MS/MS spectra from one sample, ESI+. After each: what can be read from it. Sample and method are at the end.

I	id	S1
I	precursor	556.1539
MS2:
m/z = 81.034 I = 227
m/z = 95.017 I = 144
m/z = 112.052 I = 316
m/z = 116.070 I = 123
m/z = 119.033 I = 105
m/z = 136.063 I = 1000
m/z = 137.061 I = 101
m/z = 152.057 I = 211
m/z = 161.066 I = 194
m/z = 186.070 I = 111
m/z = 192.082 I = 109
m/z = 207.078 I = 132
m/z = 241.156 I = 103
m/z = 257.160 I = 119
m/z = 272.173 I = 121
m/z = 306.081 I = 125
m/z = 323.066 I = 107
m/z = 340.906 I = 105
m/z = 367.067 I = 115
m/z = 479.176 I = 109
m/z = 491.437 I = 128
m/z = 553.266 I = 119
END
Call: Best ion formula, uncertain: C20H27N7O10P+. Retention 2.6 min.
Peak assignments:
- 81.034 C5H5O+
- 116.070 C5H10NO2+
- 137.061 C8H9O2+
- 192.082 C14H10N+
- 257.160 C11H21N4O3+
Chance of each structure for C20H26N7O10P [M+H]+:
- Cc1cn(C2CC(OP(=O)(O)OCC3OC(n4cnc5c(N)ncnc54)CC3O)C(CO)O2)c(=O)[nH]c1=O (0.45)
- other (0.55)

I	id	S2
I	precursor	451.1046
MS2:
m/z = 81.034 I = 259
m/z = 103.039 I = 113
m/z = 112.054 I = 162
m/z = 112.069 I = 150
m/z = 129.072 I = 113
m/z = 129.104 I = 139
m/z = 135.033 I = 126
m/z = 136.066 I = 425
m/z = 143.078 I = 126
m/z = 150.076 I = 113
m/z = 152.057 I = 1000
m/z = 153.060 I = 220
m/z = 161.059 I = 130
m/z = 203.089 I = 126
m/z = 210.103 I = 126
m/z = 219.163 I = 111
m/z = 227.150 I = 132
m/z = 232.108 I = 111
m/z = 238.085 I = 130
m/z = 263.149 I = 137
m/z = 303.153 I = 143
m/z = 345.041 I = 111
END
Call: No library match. No confident formula. Small ions: 103.039 C4H7O3+, 81.034 C5H5O+. Retention 2.7 min.

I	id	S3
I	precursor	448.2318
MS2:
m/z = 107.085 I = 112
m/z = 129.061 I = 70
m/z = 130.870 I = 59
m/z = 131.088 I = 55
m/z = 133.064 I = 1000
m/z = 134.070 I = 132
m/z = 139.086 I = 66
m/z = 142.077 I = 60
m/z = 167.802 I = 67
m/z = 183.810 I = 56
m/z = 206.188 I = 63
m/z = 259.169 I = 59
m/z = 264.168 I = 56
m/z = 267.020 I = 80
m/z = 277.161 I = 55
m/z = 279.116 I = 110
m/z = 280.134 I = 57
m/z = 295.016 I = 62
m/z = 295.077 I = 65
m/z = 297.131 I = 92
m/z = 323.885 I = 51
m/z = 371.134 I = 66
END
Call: Best ion formula, uncertain: C24H34NO7+. This ion alone may not settle the call. Retention 5.8 min.
Peak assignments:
- 107.085 C8H11+
- 133.064 C9H9O+
- 259.169 C17H23O2+
- 297.131 C15H21O6+

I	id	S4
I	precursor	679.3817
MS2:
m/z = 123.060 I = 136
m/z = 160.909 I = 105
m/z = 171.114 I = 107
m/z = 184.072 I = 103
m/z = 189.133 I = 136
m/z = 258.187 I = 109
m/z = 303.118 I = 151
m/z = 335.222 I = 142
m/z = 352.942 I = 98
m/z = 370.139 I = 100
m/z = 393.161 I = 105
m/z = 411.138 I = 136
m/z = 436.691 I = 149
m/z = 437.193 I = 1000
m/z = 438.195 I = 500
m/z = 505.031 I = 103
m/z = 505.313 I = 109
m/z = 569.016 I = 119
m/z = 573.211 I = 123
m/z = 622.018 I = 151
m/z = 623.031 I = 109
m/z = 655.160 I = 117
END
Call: Best ion formula, uncertain: C38H56NaO9+. Some main peaks are unassigned, so the spectrum may be mixed. Retention 6.2 min.

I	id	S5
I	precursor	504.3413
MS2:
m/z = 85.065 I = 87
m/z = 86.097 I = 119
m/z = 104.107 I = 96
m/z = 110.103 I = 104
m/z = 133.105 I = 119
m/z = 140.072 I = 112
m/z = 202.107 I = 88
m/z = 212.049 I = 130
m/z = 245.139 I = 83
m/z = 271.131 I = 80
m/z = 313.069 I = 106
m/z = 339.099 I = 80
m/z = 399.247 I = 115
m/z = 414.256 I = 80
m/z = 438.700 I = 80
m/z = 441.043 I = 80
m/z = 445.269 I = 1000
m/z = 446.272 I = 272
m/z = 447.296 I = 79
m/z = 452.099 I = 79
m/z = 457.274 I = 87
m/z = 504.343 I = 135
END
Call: Tentatively the lipid LPC O-16:0 (C24H52NO6P, [M+Na]+). Retention 6.9 min.
Peak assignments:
- 85.065 C5H9O+
- 86.097 C5H12N+
- 104.107 C5H14NO+
- 140.072 C7H10NO2+
- 445.269 C21H43NaO6P+ (C3H9N lost)
- 504.343 C24H52NNaO6P+ precursor

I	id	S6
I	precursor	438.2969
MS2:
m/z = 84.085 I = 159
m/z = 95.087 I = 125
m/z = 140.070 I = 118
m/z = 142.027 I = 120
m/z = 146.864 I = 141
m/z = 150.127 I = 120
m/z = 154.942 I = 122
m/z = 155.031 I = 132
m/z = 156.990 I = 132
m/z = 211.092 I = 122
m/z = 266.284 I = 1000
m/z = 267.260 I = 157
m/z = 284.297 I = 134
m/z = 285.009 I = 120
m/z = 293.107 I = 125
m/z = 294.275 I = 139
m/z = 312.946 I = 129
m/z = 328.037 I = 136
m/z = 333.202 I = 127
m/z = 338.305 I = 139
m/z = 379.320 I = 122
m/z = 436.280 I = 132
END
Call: Best ion formula, uncertain: C21H45NO6P+. Retention 6.9 min.

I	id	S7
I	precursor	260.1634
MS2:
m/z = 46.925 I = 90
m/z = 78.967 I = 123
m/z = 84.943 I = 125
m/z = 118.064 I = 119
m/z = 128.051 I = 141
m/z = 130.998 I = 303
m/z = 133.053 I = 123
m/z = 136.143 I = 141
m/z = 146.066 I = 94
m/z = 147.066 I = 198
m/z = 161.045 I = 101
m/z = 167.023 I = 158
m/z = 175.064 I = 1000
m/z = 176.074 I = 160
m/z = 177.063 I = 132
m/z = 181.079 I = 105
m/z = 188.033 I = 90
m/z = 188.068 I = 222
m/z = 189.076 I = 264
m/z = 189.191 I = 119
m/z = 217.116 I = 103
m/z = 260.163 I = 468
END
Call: Tentatively 2-heptyl-3-hydroxy-4(1H)-Quinolone, CCCCCCCc1nc2ccccc2c(O)c1O or a related isomer (C16H21NO2, [M+H]+). Some main peaks are unassigned, so the spectrum may be mixed. Retention 7.4 min.

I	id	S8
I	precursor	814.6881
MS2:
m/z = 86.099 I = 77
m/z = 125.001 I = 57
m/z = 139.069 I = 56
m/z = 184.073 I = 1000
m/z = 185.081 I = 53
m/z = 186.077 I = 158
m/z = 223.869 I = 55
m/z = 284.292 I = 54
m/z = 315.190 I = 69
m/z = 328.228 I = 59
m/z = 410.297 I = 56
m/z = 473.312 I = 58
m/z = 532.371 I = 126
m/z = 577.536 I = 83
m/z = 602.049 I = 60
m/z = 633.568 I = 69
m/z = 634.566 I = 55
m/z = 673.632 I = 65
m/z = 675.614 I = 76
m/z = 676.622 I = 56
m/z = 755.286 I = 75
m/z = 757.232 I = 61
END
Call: Best ion formula, uncertain: C47H94N2O6P+. What was isolated is the M+1 isotope of that ion. Retention 7.6 min.

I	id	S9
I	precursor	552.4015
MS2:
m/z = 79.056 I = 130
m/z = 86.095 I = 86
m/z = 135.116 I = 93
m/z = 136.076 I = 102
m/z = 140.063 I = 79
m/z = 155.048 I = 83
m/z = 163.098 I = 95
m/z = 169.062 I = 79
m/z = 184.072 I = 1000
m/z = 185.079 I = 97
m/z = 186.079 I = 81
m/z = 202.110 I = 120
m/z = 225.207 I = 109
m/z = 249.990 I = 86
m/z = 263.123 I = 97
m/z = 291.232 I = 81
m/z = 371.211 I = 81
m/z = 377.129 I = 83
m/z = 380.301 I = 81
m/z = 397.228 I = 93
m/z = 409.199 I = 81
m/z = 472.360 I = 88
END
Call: Best ion formula, uncertain: C28H59NO7P+. Class: Glycerophospholipids. Retention 8.1 min.
Peak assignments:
- 86.095 C5H12N+
- 135.116 C10H15+
- 136.076 C8H10NO+
- 155.048 C11H7O+
- 169.062 C5H14O4P+
- 184.072 C5H15NO4P+
- 185.079 C9H13O4+
- 291.232 C19H31O2+

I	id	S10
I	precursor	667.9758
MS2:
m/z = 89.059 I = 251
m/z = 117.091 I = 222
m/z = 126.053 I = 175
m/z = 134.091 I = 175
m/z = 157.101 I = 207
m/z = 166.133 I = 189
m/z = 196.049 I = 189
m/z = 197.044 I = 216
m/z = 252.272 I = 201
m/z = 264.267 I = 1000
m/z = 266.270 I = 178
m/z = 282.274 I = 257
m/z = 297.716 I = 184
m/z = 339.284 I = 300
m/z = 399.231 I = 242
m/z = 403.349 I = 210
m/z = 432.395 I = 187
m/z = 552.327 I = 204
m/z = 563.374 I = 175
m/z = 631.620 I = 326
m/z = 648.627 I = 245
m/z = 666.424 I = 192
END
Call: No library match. No confident formula. Small ions: 89.059 C4H9O2+. Retention 8.9 min.

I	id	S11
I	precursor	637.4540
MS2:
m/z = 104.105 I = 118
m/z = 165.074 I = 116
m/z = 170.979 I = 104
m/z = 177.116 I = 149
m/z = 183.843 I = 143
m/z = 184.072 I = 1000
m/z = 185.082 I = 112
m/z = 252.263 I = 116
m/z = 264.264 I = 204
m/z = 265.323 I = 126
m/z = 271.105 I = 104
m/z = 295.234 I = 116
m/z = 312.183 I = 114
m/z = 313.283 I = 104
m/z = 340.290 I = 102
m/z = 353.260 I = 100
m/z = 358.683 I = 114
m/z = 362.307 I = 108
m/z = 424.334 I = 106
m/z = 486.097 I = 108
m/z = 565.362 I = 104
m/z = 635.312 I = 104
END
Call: Tentatively the lipid PC 24:1 (C32H62NO8P, [M+NH4]+). Retention 8.9 min.
Peak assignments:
- 184.072 C5H15NO4P+
- 185.082 C9H13O4+
- 271.105 C8H20N2O6P+
- 313.283 C18H37N2O2+
- 565.362 C27H54N2O8P+ (C5H12 lost)

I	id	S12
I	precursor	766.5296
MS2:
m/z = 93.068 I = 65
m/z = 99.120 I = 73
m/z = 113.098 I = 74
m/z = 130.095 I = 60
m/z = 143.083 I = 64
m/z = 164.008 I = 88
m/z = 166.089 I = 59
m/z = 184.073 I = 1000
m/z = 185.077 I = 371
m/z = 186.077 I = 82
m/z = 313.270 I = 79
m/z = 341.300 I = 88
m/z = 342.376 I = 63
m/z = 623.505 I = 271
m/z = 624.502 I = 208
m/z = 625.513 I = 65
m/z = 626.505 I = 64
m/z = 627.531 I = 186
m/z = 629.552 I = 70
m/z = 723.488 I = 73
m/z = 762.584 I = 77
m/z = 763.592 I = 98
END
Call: Best ion formula, uncertain: C43H75NO8P+. What was isolated is the M+2 isotope of that ion. Retention 9.3 min.

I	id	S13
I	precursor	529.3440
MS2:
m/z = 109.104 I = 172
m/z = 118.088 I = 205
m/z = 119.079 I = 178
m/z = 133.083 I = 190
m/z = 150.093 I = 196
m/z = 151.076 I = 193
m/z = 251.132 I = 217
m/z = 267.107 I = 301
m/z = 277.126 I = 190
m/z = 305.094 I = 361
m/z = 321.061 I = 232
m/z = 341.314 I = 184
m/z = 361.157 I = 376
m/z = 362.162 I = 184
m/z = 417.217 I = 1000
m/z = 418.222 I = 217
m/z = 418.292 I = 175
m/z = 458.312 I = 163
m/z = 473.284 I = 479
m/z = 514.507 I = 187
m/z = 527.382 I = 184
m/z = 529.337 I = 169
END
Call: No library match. No confident formula. Losses from the precursor: C4H8 to 473.284. Retention 9.8 min.

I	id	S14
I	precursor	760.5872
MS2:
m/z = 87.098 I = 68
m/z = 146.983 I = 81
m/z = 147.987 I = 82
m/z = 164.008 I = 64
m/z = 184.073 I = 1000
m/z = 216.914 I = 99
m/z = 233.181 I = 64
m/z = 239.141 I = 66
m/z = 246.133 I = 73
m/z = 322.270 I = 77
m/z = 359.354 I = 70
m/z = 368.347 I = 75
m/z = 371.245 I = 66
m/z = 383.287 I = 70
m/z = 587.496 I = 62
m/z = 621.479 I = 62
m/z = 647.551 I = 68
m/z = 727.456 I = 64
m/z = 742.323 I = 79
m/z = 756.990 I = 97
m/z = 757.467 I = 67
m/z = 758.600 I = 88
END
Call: Likely the lipid PC 34:1 (C42H82NO8P, [M+H]+). Retention 12.1 min.
Peak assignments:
- 146.983 C4H4O4P+
- 184.073 C5H15NO4P+
- 246.133 C11H20NO5+
- 359.354 C22H47O3+

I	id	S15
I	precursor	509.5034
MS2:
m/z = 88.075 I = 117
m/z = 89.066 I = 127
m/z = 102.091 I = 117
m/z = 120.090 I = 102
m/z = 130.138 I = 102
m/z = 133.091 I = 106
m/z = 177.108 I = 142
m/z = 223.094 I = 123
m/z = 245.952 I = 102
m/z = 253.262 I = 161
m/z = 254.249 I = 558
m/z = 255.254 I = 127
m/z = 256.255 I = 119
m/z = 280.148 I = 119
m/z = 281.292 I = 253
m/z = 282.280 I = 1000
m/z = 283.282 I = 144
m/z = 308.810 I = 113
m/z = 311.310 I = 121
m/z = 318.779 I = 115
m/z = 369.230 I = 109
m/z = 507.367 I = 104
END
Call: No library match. Candidate ion formulas, none certain: C32H65N2O2+, score 0.24. Small ions: 88.075 C4H10NO+. Retention 12.2 min.

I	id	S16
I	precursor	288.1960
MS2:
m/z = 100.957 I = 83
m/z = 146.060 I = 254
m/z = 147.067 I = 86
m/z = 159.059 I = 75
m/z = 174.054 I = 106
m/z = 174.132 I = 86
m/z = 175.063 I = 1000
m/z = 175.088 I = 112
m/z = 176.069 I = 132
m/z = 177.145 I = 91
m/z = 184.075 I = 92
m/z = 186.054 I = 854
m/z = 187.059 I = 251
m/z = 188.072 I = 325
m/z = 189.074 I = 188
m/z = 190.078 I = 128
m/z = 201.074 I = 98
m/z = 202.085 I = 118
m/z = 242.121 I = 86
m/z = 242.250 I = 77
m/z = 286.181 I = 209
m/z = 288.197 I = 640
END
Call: Composition C18H26NO2+; not identified further. A better scan would help confirm this. Retention 12.3 min.

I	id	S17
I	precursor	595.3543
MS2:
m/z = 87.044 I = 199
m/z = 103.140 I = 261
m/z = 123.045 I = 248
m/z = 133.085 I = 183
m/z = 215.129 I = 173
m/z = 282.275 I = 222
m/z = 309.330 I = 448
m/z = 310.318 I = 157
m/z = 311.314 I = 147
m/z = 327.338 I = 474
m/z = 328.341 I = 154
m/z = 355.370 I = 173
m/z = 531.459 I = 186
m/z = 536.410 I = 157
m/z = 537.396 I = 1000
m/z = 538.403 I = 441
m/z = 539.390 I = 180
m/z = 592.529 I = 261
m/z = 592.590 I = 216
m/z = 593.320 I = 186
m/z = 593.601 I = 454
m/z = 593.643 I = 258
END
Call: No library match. No confident formula. Small ions: 123.045 C7H7O2+, 87.044 C4H7O2+. Retention 12.8 min.

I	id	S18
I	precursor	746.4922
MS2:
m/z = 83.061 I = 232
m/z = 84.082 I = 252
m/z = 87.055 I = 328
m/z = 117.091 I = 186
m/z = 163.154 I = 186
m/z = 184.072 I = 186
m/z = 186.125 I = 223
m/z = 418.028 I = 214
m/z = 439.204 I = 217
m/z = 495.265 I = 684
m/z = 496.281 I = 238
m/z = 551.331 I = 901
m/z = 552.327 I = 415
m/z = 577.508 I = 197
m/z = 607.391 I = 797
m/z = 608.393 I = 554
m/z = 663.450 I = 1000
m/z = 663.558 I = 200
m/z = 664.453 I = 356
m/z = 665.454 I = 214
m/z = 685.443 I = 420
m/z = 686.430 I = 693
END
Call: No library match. No confident formula. Small ions: 87.055 C3H7N2O+, 84.082 C5H10N+, 83.061 C4H7N2+. Retention 12.9 min.

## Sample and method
Species named by the depositors: Homo sapiens
Acquired on: maXis
Study design: Cystic fibrosis bacterial and fungal isolates were grown in artificial sputum medium in plate format and profiled by LC-MS/MS. The design is a collection of isolates with blanks and mixed-culture controls, not a designed comparison.
Preparation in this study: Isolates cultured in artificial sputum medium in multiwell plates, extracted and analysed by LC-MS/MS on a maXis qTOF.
Medium: artificial sputum medium
Material: culture
Dataset: CF Strains ASM Media
